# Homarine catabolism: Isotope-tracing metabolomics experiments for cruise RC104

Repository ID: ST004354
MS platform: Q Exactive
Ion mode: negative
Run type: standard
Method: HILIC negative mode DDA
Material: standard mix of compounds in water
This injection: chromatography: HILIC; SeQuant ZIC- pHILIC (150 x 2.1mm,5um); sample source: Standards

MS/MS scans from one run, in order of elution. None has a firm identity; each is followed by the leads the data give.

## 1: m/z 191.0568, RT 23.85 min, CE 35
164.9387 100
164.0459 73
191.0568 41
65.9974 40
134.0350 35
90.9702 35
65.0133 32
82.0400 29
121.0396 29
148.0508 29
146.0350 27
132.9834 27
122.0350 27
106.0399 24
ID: Best ion formula, uncertain: C8H7N4O2-. This ion alone may not settle the call. The spectrum may be mixed.
Assigned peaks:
- m/z 65.0133 C3HN2-
- m/z 65.9974 C3NO-
- m/z 82.0400 C3H4N3-
- m/z 106.0399 C5H4N3- loss of C3H3NO2
- m/z 121.0396 C6H5N2O- loss of C2H2N2O
- m/z 122.0350 C5H4N3O- loss of C3H3NO
- m/z 134.0350 C6H4N3O- loss of C2H3NO
- m/z 146.0350 C7H4N3O- loss of CH3NO
- m/z 148.0508 C7H6N3O- loss of HNCO
- m/z 191.0568 precursor

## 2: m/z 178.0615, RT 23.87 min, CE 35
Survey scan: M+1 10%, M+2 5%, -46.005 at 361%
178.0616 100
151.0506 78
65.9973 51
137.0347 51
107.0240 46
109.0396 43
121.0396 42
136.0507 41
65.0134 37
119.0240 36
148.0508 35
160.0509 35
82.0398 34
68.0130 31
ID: Best ion formula, uncertain: C8H8N3O2-.
Assigned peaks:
- m/z 65.0134 C3HN2-
- m/z 65.9973 C3NO-
- m/z 68.0130 C3H2NO-
- m/z 82.0398 C3H4N3- loss of C5H4O2
- m/z 107.0240 C5H3N2O- loss of C3H5NO
- m/z 109.0396 C5H5N2O- loss of C3H3NO
- m/z 121.0396 C6H5N2O- loss of C2H3NO
- m/z 136.0507 C6H6N3O- loss of C2H2O
- m/z 137.0347 C6H5N2O2- loss of C2H3N
- m/z 148.0508 C7H6N3O- loss of CH2O
- m/z 151.0506 C7H7N2O2- loss of HCN
- m/z 160.0509 C8H6N3O- loss of H2O
- m/z 178.0616 precursor

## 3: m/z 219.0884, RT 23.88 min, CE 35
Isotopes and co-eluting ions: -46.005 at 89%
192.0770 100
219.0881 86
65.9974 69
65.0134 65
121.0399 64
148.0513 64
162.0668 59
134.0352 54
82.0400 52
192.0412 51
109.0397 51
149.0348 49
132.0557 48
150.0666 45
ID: The ion at 109.0397 would be the monomer if this is a proton-bound dimer. Low-mass fragments fit 132.0557 C7H6N3-, 109.0397 C5H5N2O-, 82.0400 C3H4N3-.

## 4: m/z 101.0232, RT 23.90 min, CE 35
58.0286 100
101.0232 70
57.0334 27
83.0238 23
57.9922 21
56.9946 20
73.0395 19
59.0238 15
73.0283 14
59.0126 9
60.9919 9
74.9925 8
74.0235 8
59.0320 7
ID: Ion formula C4H5O3-; adduct and structure open. The spectrum may be mixed.

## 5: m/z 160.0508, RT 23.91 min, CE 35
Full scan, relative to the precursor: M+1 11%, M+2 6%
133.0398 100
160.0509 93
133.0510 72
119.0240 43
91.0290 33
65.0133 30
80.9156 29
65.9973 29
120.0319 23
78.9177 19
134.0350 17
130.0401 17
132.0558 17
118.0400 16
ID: Mass differences fit C2H2O to 118.0400. Low-mass fragments fit 130.0401 C7H4N3-, 118.0400 C6H4N3-, 91.0290 C5H3N2-.

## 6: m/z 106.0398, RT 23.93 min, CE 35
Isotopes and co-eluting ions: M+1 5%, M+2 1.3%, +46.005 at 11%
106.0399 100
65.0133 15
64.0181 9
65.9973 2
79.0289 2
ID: Mass differences fit HCN to 79.0289. Low-mass fragments fit 79.0289 C4H3N2-, 64.0181 C4H2N-.

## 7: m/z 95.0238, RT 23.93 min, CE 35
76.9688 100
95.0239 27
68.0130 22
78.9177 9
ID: Low-mass fragments fit 68.0130 C3H2NO-. The spectrum may be mixed.

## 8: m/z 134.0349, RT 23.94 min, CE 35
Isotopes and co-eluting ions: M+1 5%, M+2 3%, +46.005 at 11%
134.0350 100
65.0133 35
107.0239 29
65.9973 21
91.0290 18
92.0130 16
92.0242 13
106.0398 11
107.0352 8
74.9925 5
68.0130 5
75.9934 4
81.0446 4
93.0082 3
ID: Mass differences fit HCN to 107.0239, CO to 106.0398, C2H2O to 92.0242, HNCO to 91.0290. Low-mass fragments fit 106.0398 C5H4N3-, 92.0242 C4H2N3-, 91.0290 C5H3N2-.

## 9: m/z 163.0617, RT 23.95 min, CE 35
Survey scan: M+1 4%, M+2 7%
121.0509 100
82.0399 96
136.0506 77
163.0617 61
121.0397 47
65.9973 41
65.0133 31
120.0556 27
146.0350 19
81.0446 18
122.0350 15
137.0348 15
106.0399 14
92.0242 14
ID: Mass differences fit C2H2O to 121.0509, HNCO to 120.0556. Low-mass fragments fit 122.0350 C5H4N3O-, 121.0509 C5H5N4-, 120.0556 C6H6N3-, 106.0399 C5H4N3-, 92.0242 C4H2N3-, 82.0399 C3H4N3-, 81.0446 C4H5N2-.

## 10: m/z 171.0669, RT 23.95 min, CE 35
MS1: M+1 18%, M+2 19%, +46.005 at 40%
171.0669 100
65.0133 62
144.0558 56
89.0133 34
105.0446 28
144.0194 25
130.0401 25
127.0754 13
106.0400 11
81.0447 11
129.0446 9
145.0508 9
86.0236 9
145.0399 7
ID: Best ion formula, uncertain: C9H7N4-. The call may need more than this one scan.
Assigned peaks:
- m/z 65.0133 C3HN2-
- m/z 105.0446 C6H5N2- loss of C3H2N2
- m/z 106.0400 C5H4N3- loss of C4H3N
- m/z 129.0446 C8H5N2- loss of CH2N2
- m/z 130.0401 C7H4N3- loss of C2H3N
- m/z 144.0558 C8H6N3- loss of HCN
- m/z 145.0508 C7H5N4- loss of C2H2
- m/z 171.0669 precursor
Structure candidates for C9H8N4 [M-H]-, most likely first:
- 2-(2-phenylhydrazinyl)propanedinitrile, N#CC(C#N)NNc1ccccc1 (0.11)
- CC(CC(C#N)C#N)C(C#N)C#N (in silico) (0.04)
- 2-ethylpropane-1,1,3,3-tetracarbonitrile, CCC(C(C#N)C#N)C(C#N)C#N (0.03)
- none of these (0.82)

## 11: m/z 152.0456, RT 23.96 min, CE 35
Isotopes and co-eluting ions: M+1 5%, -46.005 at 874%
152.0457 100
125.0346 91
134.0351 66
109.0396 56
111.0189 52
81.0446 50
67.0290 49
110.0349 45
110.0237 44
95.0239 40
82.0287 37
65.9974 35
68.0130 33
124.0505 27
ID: Best ion formula, uncertain: C6H6N3O2-.
Assigned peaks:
- m/z 65.9974 C3NO- loss of C3H6N2O
- m/z 67.0290 C3H3N2- loss of C3H3NO2
- m/z 68.0130 C3H2NO- loss of C3H4N2O
- m/z 81.0446 C4H5N2- loss of C2HNO2
- m/z 82.0287 C4H4NO- loss of C2H2N2O
- m/z 95.0239 C4H3N2O- loss of C2H3NO
- m/z 109.0396 C5H5N2O- loss of HNCO
- m/z 110.0237 C5H4NO2- loss of CH2N2
- m/z 110.0349 C4H4N3O- loss of C2H2O
- m/z 111.0189 C4H3N2O2- loss of C2H3N
- m/z 124.0505 C5H6N3O- loss of CO
- m/z 125.0346 C5H5N2O2- loss of HCN
- m/z 134.0351 C6H4N3O- loss of H2O
- m/z 152.0457 precursor

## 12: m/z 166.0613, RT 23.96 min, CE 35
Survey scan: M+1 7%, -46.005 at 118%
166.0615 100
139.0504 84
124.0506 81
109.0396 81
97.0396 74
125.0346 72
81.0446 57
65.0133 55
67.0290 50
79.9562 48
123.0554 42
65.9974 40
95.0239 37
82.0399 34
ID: Mass differences fit C2H2O to 124.0506, HNCO to 123.0554. Low-mass fragments fit 139.0504 C6H7N2O2-, 125.0346 C5H5N2O2-, 124.0506 C5H6N3O-, 123.0554 C6H7N2O-, 109.0396 C5H5N2O-, 97.0396 C4H5N2O-, 95.0239 C4H3N2O-, 82.0399 C3H4N3-, 81.0446 C4H5N2-, 67.0290 C3H3N2-.

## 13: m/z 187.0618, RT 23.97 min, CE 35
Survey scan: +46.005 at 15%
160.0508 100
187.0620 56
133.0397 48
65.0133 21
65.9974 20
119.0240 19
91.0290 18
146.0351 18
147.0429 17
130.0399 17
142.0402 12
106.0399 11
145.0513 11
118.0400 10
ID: Low-mass fragments fit 130.0399 C7H4N3-, 118.0400 C6H4N3-, 106.0399 C5H4N3-, 91.0290 C5H3N2-.

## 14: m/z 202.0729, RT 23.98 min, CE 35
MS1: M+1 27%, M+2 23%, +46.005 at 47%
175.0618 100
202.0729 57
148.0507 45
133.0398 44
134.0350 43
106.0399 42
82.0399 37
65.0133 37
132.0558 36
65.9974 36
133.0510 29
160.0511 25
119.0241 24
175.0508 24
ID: Low-mass fragments fit 106.0399 C5H4N3-, 82.0399 C3H4N3-.

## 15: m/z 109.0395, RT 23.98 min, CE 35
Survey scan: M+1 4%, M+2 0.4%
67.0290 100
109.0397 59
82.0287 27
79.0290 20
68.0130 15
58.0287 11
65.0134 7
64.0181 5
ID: Mass differences fit HCN to 82.0287, CH2O to 79.0290, C2H2O to 67.0290. Low-mass fragments fit 82.0287 C4H4NO-, 79.0290 C4H3N2-, 68.0130 C3H2NO-, 67.0290 C3H3N2-.

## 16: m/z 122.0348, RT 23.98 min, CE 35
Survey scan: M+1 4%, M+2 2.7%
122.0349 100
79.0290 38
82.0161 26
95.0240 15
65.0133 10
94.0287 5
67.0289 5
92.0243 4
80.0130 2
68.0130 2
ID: Mass differences fit HCN to 95.0240, CH2O to 92.0243, HNCO to 79.0290. Low-mass fragments fit 95.0240 C4H3N2O-, 94.0287 C5H4NO-, 92.0243 C4H2N3-, 79.0290 C4H3N2-, 67.0289 C3H3N2-.

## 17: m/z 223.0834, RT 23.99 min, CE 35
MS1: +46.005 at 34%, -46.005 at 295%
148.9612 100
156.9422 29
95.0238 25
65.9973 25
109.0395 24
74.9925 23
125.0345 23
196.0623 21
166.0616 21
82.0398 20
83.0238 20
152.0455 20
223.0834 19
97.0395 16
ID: Best ion formula, uncertain: C9H11N4O3-.
Assigned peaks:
- m/z 65.9973 C3NO-
- m/z 82.0398 C3H4N3-
- m/z 83.0238 C3H3N2O-
- m/z 95.0238 C4H3N2O-
- m/z 97.0395 C4H5N2O-
- m/z 109.0395 C5H5N2O-
- m/z 125.0345 C5H5N2O2- loss of C4H6N2O
- m/z 152.0455 C6H6N3O2- loss of C3H5NO
- m/z 223.0834 precursor

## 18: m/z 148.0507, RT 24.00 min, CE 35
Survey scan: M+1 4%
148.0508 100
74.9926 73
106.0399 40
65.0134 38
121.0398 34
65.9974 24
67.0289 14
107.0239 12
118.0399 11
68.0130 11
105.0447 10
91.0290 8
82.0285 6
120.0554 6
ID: Mass differences fit HCN to 121.0398, CH2O to 118.0399, C2H2O to 106.0399, HNCO to 105.0447. Low-mass fragments fit 120.0554 C6H6N3-, 118.0399 C6H4N3-, 106.0399 C5H4N3-, 105.0447 C6H5N2-, 91.0290 C5H3N2-, 68.0130 C3H2NO-, 67.0289 C3H3N2-.

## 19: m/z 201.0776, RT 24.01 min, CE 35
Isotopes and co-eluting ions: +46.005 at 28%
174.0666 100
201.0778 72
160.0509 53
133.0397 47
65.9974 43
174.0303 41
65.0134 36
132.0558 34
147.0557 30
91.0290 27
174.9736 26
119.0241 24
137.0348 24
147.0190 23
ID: Low-mass fragments fit 91.0290 C5H3N2-.

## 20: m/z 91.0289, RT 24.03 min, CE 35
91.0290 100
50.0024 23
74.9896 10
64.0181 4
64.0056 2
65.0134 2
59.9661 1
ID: Low-mass fragments fit 64.0181 C4H2N-. The spectrum may be mixed.

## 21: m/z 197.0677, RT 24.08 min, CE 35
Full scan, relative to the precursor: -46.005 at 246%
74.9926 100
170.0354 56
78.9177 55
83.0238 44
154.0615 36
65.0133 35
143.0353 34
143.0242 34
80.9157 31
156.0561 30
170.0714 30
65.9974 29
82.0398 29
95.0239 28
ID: Mass differences fit 3 H2O to 143.0353. Low-mass fragments fit 95.0239 C4H3N2O-, 83.0238 C3H3N2O-, 82.0398 C3H4N3-.

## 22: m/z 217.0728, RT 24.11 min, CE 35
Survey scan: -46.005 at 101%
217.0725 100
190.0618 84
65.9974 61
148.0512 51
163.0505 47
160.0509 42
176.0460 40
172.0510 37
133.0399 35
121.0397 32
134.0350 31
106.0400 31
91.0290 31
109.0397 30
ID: Low-mass fragments fit 109.0397 C5H5N2O-, 106.0400 C5H4N3-, 91.0290 C5H3N2-.

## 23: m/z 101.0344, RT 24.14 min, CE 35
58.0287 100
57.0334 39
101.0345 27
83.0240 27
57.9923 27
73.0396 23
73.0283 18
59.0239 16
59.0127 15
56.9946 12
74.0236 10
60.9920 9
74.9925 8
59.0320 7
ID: Mass differences fit HNCO to 58.0287. Low-mass fragments fit 83.0240 C3H3N2O-, 74.0236 C2H4NO2-, 73.0396 C2H5N2O-, 73.0283 C3H5O2-, 59.0127 C2H3O2-, 58.0287 C2H4NO-, 57.0334 C3H5O-. The spectrum may be mixed.

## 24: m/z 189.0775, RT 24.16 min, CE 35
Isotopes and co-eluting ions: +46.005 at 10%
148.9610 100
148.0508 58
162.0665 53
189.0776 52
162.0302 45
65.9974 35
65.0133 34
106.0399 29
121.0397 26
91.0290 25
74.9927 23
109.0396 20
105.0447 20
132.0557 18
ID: Low-mass fragments fit 132.0557 C7H6N3-, 109.0396 C5H5N2O-, 106.0399 C5H4N3-, 105.0447 C6H5N2-, 91.0290 C5H3N2-.

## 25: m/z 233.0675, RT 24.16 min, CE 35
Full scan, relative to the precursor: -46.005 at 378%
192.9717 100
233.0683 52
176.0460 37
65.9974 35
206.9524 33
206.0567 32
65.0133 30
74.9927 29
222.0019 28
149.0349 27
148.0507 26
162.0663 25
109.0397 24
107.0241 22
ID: Low-mass fragments fit 109.0397 C5H5N2O-.

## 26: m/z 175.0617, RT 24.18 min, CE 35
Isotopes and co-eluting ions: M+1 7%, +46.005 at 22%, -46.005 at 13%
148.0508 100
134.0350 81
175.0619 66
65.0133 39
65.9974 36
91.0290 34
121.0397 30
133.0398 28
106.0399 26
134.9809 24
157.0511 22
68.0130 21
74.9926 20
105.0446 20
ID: Low-mass fragments fit 106.0399 C5H4N3-, 105.0446 C6H5N2-, 91.0290 C5H3N2-, 68.0130 C3H2NO-.

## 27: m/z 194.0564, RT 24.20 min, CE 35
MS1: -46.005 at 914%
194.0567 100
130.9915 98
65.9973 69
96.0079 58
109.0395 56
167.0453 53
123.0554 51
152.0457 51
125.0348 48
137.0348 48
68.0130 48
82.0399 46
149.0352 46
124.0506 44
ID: Low-mass fragments fit 125.0348 C5H5N2O2-, 124.0506 C5H6N3O-, 123.0554 C6H7N2O-, 109.0395 C5H5N2O-, 96.0079 C4H2NO2-, 82.0399 C3H4N3-, 68.0130 C3H2NO-.

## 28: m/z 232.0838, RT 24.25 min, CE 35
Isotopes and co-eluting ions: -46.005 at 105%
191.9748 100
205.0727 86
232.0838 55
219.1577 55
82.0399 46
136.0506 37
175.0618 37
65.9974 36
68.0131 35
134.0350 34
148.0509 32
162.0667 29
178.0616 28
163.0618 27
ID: Low-mass fragments fit 82.0399 C3H4N3-, 68.0131 C3H2NO-.

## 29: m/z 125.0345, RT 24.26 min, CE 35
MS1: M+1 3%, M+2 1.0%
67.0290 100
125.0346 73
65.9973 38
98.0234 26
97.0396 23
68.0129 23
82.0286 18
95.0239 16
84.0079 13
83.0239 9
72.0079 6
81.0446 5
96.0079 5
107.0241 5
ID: Mass differences fit HCN to 98.0234, CO to 97.0396, CH2O to 95.0239, HNCO to 82.0286. Low-mass fragments fit 98.0234 C4H4NO2-, 97.0396 C4H5N2O-, 96.0079 C4H2NO2-, 95.0239 C4H3N2O-, 84.0079 C3H2NO2-, 83.0239 C3H3N2O-, 82.0286 C4H4NO-, 81.0446 C4H5N2-, 72.0079 C2H2NO2-, 68.0129 C3H2NO-, 67.0290 C3H3N2-.
